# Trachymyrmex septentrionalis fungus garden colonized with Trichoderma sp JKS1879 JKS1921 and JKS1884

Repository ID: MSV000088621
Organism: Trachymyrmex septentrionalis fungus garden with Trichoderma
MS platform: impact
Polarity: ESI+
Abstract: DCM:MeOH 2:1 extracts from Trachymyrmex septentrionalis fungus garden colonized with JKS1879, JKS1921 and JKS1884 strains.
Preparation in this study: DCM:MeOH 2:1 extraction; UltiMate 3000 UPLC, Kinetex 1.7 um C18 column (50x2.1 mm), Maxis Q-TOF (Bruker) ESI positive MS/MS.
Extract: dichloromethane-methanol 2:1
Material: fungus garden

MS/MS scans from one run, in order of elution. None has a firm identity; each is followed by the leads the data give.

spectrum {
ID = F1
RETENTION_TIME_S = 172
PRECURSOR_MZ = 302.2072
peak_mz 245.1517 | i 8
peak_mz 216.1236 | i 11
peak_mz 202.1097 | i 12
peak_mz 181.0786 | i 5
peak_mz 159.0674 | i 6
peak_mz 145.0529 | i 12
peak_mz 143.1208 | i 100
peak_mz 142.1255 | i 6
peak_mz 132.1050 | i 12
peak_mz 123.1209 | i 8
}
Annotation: Ion C14H28N3O4+, likely [M+H]+ of C14H27N3O4; structure open. Some main peaks are unassigned, so the spectrum may be mixed.

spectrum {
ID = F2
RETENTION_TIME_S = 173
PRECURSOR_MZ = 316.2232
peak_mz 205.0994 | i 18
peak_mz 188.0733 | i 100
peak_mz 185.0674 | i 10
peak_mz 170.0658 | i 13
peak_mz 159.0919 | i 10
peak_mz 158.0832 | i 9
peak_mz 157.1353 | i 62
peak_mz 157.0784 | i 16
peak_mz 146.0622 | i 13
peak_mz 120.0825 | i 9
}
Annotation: Best ion formula, uncertain: C15H30N3O4+. This scan alone may not settle the call. Some main peaks are unassigned, so the spectrum may be mixed.

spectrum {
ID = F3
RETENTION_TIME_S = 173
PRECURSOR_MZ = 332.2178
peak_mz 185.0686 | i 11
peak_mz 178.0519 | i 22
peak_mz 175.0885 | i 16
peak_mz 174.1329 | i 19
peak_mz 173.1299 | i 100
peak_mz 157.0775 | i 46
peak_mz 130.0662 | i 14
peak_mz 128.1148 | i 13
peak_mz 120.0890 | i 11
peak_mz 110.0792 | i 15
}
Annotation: Ion C15H30N3O5+, likely [M+H]+ of C15H29N3O5; structure open. This scan alone may not settle the call.
Assigned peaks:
185.0686 C8H11NO4+•
178.0519 C9H8NO3+
175.0885 C10H11N2O+
173.1299 C8H17N2O2+
157.0775 C10H9N2+
130.0662 C9H8N+
Candidates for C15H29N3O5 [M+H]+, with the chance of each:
Ser-Leu-Leu, CC(C)CC(NC(=O)C(CC(C)C)NC(=O)C(N)CO)C(=O)O: 0.12
Ser-Ile-Ile, CCC(C)C(NC(=O)C(NC(=O)C(N)CO)C(C)CC)C(=O)O: 0.08
Thr-Val-Leu, CC(C)CC(NC(=O)C(NC(=O)C(N)C(C)O)C(C)C)C(=O)O: 0.07
Ser-Ile-Leu, CCC(C)C(NC(=O)C(N)CO)C(=O)NC(CC(C)C)C(=O)O: 0.06
Ser-Leu-Ile, CCC(C)C(NC(=O)C(CC(C)C)NC(=O)C(N)CO)C(=O)O: 0.05
none of these: 0.62

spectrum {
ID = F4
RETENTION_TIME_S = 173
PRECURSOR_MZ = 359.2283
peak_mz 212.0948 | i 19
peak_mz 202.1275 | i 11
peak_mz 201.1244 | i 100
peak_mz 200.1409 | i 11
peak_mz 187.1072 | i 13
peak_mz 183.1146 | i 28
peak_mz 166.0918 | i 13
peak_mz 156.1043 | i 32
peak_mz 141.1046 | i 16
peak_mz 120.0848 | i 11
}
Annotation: Ion C16H31N4O5+, likely [M+H]+ of C16H30N4O5; structure open.
Assigned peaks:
212.0948 C13H12N2O+•
201.1244 C9H17N2O3+
200.1409 C9H18N3O2+
183.1146 C9H15N2O2+

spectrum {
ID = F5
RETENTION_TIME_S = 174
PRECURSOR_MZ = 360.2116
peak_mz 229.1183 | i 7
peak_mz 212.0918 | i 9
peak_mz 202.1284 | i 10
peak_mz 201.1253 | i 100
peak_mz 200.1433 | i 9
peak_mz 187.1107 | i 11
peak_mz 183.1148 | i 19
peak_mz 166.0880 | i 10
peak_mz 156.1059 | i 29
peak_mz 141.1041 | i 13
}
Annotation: Ion C16H30N3O6+, likely [M+H]+ of C16H29N3O6; structure open.
Assigned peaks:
229.1183 C10H17N2O4+
212.0918 C10H14NO4+
201.1253 C9H17N2O3+
200.1433 C14H18N+
187.1107 C11H13N3+•
183.1148 C9H15N2O2+
166.0880 C9H12NO2+
141.1041 C7H13N2O+

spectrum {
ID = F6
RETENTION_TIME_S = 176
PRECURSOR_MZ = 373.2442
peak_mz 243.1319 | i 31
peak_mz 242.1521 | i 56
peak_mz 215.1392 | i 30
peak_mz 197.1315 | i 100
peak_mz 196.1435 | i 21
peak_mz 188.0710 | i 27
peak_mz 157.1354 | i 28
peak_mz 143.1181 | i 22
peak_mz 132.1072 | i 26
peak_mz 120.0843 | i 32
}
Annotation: Composition C17H33N4O5+; not identified further. This scan alone may not settle the call.

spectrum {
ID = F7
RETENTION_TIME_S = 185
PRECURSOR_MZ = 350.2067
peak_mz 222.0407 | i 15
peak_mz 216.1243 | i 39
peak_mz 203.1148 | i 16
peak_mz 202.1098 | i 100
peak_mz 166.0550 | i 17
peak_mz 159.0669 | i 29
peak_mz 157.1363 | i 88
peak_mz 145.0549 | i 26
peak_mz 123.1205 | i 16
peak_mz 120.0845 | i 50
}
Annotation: Best ion formula, uncertain: C18H28N3O4+. This scan alone may not settle the call.

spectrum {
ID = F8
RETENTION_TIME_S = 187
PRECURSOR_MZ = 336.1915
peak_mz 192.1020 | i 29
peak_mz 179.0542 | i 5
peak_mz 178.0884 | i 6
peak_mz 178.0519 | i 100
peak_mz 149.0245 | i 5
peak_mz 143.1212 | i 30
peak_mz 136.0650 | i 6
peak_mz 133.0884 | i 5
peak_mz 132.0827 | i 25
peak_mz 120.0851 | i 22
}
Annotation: Ion C17H26N3O4+, likely [M+H]+ of C17H25N3O4; structure open. This scan alone may not settle the call.
Assigned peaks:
192.1020 C11H14NO2+
178.0884 C10H12NO2+
178.0519 C9H8NO3+
149.0245 C8H5O3+
132.0827 C9H10N+
Candidates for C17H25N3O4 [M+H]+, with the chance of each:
Gly-Leu-Phe, CC(C)CC(NC(=O)CN)C(=O)NC(Cc1ccccc1)C(=O)O: 0.31
Leu-Gly-Phe, CC(C)CC(N)C(=O)NCC(=O)NC(Cc1ccccc1)C(=O)O: 0.08
Val-Ala-Phe, CC(NC(=O)C(N)C(C)C)C(=O)NC(Cc1ccccc1)C(=O)O: 0.05
Gly-Ile-Phe, CCC(C)C(NC(=O)CN)C(=O)NC(Cc1ccccc1)C(=O)O: 0.03
Phe-Gly-Leu, CC(C)CC(NC(=O)CNC(=O)C(N)Cc1ccccc1)C(=O)O: 0.03
none of these: 0.50

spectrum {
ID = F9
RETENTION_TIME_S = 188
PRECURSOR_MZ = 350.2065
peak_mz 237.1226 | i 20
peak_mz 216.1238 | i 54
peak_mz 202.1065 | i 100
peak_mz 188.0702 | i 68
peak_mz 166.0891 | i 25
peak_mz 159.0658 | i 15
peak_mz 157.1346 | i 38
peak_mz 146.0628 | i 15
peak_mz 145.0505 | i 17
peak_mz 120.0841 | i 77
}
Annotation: Best ion formula, uncertain: C18H28N3O4+.

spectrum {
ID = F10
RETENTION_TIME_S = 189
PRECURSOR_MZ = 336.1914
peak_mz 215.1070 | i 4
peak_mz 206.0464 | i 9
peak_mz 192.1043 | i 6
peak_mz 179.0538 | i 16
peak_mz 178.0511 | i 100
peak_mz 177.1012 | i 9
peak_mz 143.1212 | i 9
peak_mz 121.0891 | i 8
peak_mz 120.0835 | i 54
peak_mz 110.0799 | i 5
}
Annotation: Best ion formula, uncertain: C17H26N3O4+.
Assigned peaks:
215.1070 C14H15O2+
206.0464 C10H8NO4+
192.1043 C11H14NO2+
178.0511 C9H8NO3+
Candidates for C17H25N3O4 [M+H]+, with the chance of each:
Gly-Phe-Leu, CC(C)CC(NC(=O)C(Cc1ccccc1)NC(=O)CN)C(=O)O: 0.05
Leu-Gly-Phe, CC(C)CC(N)C(=O)NCC(=O)NC(Cc1ccccc1)C(=O)O: 0.05
none of these: 0.90

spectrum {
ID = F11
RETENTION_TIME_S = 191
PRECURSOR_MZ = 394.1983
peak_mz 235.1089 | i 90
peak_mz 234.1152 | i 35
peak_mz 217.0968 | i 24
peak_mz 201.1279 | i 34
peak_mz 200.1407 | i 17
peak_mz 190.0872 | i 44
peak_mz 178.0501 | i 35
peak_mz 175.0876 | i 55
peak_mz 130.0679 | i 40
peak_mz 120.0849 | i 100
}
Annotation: Ion C19H28N3O6+, likely [M+H]+ of C19H27N3O6; structure open.
Assigned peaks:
235.1089 C12H15N2O3+
234.1152 C13H16NO3+
217.0968 C12H13N2O2+
201.1279 C14H17O+
200.1407 C9H18N3O2+
190.0872 C11H12NO2+
178.0501 C9H8NO3+
175.0876 C10H11N2O+
Candidates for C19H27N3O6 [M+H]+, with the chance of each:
Asp-Phe-Leu, CC(C)CC(NC(=O)C(Cc1ccccc1)NC(=O)C(N)CC(=O)O)C(=O)O: 0.20
Asp-Leu-Phe, CC(C)CC(NC(=O)C(N)CC(=O)O)C(=O)NC(Cc1ccccc1)C(=O)O: 0.08
Phe-Asp-Leu, CC(C)CC(NC(=O)C(CC(=O)O)NC(=O)C(N)Cc1ccccc1)C(=O)O: 0.07
Phe-Asp-Ile, CCC(C)C(NC(=O)C(CC(=O)O)NC(=O)C(N)Cc1ccccc1)C(=O)O: 0.06
Asp-Phe-Ile, CCC(C)C(NC(=O)C(Cc1ccccc1)NC(=O)C(N)CC(=O)O)C(=O)O: 0.04
none of these: 0.55

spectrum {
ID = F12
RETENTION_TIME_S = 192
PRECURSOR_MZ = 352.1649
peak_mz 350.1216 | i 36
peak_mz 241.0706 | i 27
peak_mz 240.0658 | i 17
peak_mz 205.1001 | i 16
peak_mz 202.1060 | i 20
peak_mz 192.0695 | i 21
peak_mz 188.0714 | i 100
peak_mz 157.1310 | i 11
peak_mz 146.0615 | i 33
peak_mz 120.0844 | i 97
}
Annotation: [M+H]+ of C20H21N3O3; a weak lead is H-phe-trp-oh, NC(Cc1ccccc1)C(=O)NC(Cc1c[nH]c2ccccc12)C(=O)O or something close to it.

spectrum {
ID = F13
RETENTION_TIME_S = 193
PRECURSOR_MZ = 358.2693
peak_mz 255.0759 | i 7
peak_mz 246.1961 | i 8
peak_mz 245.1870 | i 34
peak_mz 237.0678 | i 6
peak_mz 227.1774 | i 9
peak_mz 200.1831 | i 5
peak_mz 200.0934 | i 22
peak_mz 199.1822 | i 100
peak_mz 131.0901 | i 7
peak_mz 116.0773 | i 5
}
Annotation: Ion C18H36N3O4+, likely [M+H]+ of C18H35N3O4; structure open.
Assigned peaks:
246.1961 C15H24N3+
245.1870 C12H25N2O3+
227.1774 C12H23N2O2+
200.0934 C9H14NO4+
199.1822 C11H23N2O+
Candidates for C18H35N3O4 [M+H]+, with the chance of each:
Leu-leu-leu, CC(C)CC(N)C(=O)NC(CC(C)C)C(=O)NC(CC(C)C)C(=O)O: 0.29
Ile-Ile-Ile, CCC(C)C(N)C(=O)NC(C(=O)NC(C(=O)O)C(C)CC)C(C)CC: 0.13
Leu-Ile-Ile, CCC(C)C(NC(=O)C(NC(=O)C(N)CC(C)C)C(C)CC)C(=O)O: 0.06
Leu-Leu-Ile, CCC(C)C(NC(=O)C(CC(C)C)NC(=O)C(N)CC(C)C)C(=O)O: 0.04
Ile-Ile-Leu, CCC(C)C(N)C(=O)NC(C(=O)NC(CC(C)C)C(=O)O)C(C)CC: 0.04
none of these: 0.44

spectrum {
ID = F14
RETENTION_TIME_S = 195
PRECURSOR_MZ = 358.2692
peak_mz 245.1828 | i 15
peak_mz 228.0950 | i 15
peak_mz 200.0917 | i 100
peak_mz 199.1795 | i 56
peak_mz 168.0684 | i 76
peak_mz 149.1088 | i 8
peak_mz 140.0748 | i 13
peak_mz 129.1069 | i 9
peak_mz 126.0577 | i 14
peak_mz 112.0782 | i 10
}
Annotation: Composition C18H36N3O4+; not identified further. This scan alone may not settle the call.

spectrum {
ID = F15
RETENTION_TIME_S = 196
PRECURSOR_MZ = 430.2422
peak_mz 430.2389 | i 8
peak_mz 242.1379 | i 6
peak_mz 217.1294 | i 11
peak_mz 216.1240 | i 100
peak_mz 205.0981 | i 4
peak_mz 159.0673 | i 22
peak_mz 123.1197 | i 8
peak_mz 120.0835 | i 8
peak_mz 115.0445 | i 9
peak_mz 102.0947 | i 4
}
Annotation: Tentatively COC(=O)CCC(=O)OCCN1C(C)(C)CC(OC(=O)CCC(=O)OC)CC1(C)C (C21H35NO8, [M+H]+). This scan alone may not settle the call.
Assigned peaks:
216.1240 C10H18NO4+
159.0673 C7H11O4+
Candidates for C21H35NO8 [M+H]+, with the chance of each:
COC(=O)CCC(=O)OCCN1C(C)(C)CC(OC(=O)CCC(=O)OC)CC1(C)C: 0.60
none of these: 0.40

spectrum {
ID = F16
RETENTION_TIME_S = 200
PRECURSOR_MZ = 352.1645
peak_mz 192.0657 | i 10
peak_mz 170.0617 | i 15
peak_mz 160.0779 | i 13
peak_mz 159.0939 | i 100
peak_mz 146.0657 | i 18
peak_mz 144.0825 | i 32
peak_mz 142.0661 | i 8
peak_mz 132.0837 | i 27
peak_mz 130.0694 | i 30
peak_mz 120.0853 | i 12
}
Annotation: Composition C20H22N3O3+; not identified further. This scan alone may not settle the call. Some main peaks are unassigned, so the spectrum may be mixed.

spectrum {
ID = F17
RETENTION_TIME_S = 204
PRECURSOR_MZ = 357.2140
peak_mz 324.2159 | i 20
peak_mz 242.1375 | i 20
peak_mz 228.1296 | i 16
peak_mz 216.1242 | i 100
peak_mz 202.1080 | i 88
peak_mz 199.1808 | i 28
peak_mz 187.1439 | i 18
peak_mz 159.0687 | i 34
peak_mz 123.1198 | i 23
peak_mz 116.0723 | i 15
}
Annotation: Low-mass fragments fit 116.0723 C5H10NO2+.

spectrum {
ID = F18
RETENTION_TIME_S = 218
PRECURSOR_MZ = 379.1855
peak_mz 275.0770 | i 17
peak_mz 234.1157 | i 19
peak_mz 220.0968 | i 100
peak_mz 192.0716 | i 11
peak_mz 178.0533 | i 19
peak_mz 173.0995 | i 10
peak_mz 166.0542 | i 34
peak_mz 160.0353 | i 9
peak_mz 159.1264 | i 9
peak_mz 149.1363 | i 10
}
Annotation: Not annotated.

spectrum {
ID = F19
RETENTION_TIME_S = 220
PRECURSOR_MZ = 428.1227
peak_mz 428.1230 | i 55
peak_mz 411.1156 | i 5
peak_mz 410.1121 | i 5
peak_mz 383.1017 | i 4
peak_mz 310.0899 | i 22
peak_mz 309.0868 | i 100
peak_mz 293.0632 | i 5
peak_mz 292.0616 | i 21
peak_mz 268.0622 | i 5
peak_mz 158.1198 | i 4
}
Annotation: Best ion formula, uncertain: C24H18N3O5+.
Assigned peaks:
428.1230 C24H18N3O5+ (precursor)
383.1017 C23H15N2O4+ (loss of CH3NO)
309.0868 C17H13N2O4+
292.0616 C17H10NO4+
268.0622 C15H10NO4+

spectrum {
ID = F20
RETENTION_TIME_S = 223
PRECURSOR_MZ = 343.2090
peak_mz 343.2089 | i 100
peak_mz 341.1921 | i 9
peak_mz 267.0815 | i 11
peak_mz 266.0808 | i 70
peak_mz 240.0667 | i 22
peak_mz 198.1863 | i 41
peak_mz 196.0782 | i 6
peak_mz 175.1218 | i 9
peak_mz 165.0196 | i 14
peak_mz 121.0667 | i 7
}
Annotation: Low-mass fragments fit 121.0667 C8H9O+.

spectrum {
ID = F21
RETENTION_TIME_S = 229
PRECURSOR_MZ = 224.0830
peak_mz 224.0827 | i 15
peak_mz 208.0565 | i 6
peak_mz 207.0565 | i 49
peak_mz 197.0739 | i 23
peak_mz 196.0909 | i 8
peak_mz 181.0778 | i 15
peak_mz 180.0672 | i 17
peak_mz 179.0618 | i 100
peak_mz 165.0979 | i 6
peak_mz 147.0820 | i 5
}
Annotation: Ion C13H10N3O+, likely [M+H]+ of C13H9N3O; structure open. This scan alone may not settle the call.
Assigned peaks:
224.0827 C13H10N3O+ (precursor)
207.0565 C13H7N2O+ (loss of NH3)
181.0778 C12H9N2+ (loss of HNCO)
179.0618 C12H7N2+ (loss of CH3NO)
Candidates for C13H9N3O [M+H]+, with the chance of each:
phenazine-1-carboxamide, NC(=O)c1cccc2nc3ccccc3nc12: 0.32
none of these: 0.68

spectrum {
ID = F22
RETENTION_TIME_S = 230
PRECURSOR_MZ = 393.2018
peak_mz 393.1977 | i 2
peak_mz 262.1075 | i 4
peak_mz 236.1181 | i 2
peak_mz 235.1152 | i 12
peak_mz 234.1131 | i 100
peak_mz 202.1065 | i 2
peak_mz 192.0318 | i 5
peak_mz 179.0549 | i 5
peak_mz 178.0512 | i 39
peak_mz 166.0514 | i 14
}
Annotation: Best ion formula, uncertain: C20H29N2O6+.
Assigned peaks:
262.1075 C14H16NO4+
234.1131 C13H16NO3+
178.0512 C9H8NO3+
166.0514 C8H8NO3+

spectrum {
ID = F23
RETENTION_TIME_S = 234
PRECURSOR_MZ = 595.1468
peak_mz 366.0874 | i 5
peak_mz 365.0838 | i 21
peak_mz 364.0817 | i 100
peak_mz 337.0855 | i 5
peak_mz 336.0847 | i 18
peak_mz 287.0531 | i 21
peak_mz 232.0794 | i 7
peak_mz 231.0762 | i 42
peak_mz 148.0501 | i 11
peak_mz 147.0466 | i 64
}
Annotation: Likely Tiliroside, O=C(C=Cc1ccc(O)cc1)OCC1OC(Oc2c(-c3ccc(O)cc3)oc3cc(O)cc(O)c3c2=O)C(O)C(O)C1O or a close isomer (C30H26O13, [M+H]+).

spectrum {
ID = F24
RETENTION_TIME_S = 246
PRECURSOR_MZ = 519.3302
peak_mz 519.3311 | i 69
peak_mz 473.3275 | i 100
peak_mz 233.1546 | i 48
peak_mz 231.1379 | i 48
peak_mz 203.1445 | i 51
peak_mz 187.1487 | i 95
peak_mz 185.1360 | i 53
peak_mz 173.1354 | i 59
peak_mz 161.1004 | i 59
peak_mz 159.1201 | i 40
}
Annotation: Ion C30H47O7+, likely [M+H]+ of C30H46O7; structure open. This scan alone may not settle the call.
Assigned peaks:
519.3311 C30H47O7+ (precursor)
473.3275 C29H45O5+ (loss of CH2O2)
233.1546 C15H21O2+
231.1379 C15H19O2+
203.1445 C14H19O+
187.1487 C14H19+

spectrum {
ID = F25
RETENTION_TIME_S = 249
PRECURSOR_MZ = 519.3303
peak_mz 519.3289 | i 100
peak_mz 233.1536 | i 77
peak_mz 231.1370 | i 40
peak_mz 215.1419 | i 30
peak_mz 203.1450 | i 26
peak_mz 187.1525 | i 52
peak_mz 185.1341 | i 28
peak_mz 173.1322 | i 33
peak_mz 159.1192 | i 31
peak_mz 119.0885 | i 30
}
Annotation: No annotation.

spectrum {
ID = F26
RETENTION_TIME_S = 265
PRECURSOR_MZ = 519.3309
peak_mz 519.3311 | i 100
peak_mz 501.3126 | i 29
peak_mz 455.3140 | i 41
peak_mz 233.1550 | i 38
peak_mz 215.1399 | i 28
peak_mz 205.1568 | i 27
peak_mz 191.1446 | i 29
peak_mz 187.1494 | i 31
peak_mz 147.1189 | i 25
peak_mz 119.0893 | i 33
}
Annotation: Best ion formula, uncertain: C30H47O7+.

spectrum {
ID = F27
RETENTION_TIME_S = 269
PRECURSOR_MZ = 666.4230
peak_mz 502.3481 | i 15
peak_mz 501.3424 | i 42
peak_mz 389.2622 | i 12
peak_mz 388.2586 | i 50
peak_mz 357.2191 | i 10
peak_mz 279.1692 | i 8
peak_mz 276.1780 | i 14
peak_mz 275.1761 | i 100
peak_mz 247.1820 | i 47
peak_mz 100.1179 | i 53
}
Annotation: Ion C37H56N5O6+, likely [M+H]+ of C37H55N5O6; structure open. Likely class: Carboxylic acids and derivatives.
Assigned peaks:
357.2191 C21H29N2O3+
275.1761 C16H23N2O2+
247.1820 C15H23N2O+

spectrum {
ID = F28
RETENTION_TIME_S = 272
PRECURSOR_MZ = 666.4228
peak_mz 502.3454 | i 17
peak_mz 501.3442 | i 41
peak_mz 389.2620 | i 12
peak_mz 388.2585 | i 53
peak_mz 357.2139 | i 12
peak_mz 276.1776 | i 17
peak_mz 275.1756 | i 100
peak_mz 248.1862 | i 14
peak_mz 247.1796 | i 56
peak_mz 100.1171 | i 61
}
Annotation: Ion C37H56N5O6+, likely [M+H]+ of C37H55N5O6; structure open. Likely class: Carboxylic acids and derivatives.
Assigned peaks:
501.3442 C28H45N4O4+
357.2139 C16H29N4O5+
248.1862 C12H26NO4+

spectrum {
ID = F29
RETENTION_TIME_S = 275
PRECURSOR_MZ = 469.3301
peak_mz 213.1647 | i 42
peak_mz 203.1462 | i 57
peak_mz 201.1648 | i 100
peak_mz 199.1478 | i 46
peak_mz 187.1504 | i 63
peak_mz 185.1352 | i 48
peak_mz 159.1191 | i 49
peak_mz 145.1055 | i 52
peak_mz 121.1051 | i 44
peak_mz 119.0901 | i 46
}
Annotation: Best ion formula, uncertain: C30H45O4+. This scan alone may not settle the call.

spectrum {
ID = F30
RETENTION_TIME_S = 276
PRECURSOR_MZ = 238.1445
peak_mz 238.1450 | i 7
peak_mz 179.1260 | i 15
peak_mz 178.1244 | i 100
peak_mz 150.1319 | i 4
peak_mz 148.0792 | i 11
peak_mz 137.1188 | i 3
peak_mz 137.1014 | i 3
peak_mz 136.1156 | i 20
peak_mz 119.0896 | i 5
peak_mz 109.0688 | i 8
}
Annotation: Ion C13H20NO3+, likely [M+H]+ of C13H19NO3; structure open. This scan alone may not settle the call.
Assigned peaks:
238.1450 C13H20NO3+ (precursor)
178.1244 C11H16NO+ (loss of C2H4O2)

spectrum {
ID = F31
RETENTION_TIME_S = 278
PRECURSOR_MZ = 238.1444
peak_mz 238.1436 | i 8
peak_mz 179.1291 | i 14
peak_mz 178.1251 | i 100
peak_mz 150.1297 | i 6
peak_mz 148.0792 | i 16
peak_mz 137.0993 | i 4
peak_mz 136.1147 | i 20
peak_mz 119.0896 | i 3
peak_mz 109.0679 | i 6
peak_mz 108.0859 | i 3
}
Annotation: Composition C13H20NO3+; not identified further. This scan alone may not settle the call. Some main peaks are unassigned, so the spectrum may be mixed.

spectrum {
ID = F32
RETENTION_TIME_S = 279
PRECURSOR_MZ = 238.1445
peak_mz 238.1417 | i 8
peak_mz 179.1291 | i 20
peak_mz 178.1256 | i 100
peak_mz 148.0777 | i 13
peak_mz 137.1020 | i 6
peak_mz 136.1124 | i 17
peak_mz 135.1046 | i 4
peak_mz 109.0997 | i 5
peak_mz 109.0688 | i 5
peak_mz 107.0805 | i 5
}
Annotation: Composition C13H20NO3+; not identified further. This scan alone may not settle the call. Some main peaks are unassigned, so the spectrum may be mixed.

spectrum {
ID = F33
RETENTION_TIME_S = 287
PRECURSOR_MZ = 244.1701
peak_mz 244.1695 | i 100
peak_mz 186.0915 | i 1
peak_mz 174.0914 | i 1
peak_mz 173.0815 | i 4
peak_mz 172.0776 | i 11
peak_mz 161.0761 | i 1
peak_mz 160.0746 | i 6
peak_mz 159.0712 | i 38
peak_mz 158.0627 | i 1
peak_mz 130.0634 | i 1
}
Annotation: Best ion formula, uncertain: C16H22NO+. This scan alone may not settle the call.

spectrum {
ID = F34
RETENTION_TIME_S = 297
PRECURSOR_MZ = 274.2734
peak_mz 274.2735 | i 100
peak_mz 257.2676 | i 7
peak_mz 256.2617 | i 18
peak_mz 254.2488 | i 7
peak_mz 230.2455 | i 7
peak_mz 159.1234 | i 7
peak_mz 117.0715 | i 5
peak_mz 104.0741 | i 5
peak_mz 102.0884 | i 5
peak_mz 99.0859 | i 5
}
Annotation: Composition C16H36NO2+; not identified further.
